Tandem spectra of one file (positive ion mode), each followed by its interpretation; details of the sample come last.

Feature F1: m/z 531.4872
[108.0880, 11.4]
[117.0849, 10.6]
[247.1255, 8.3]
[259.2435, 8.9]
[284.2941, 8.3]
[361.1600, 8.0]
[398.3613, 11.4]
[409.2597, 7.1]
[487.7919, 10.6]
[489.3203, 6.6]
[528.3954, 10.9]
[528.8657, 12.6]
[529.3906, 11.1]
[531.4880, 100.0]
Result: Ion formula C32H64N2NaO2+; adduct and structure open. This ion alone may not settle the call. RT = 9.7 min

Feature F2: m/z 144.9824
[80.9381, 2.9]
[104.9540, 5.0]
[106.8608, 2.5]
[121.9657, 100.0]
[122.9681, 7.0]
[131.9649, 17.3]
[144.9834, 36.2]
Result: Reads as inorganic or metal-containing ion. RT = 9.9 min

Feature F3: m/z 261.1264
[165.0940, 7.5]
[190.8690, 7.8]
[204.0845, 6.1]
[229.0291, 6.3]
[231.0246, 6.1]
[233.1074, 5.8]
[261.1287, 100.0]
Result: Best ion formula, uncertain: C19H17O+. A better scan would help confirm this. RT = 9.9 min

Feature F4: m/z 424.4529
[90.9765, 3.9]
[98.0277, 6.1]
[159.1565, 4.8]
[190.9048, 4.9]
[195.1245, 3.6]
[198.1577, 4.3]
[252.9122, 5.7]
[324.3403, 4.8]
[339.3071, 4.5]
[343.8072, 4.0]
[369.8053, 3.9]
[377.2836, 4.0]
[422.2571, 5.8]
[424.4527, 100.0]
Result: Best ion formula, uncertain: C28H58NO+. A better scan would help confirm this. RT = 9.9 min

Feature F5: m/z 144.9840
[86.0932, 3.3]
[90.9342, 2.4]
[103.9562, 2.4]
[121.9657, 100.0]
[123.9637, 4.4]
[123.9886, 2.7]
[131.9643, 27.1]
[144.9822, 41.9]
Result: Best ion formula, uncertain: C5H2N2NaS+. A better scan would help confirm this. Some main peaks are unassigned, so the spectrum may be mixed. RT = 9.8 min

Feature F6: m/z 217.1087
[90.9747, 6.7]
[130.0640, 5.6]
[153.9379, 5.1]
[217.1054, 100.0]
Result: Reads as inorganic or metal-containing ion. A better scan would help confirm this. RT = 10.0 min

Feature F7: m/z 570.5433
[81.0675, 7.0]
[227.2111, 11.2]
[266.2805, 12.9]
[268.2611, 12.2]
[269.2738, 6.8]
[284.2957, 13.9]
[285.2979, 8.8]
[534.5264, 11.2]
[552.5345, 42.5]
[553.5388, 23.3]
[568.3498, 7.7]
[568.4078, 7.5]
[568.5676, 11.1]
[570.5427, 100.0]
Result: Ion C35H72NO4+, likely [M+H]+ of C35H71NO4; structure open. RT = 9.7 min

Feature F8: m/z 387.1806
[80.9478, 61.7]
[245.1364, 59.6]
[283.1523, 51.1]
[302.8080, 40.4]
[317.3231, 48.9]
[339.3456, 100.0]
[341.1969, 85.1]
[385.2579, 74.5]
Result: Best ion formula, uncertain: C22H27O6+. RT = 10.1 min

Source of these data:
Species: Homo sapiens
Acquired on: maXis
Study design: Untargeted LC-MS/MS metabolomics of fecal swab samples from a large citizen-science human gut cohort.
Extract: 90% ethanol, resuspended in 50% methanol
Clinical group: healthy
Material: feces
Study: AmericanGut3K dataset
Repository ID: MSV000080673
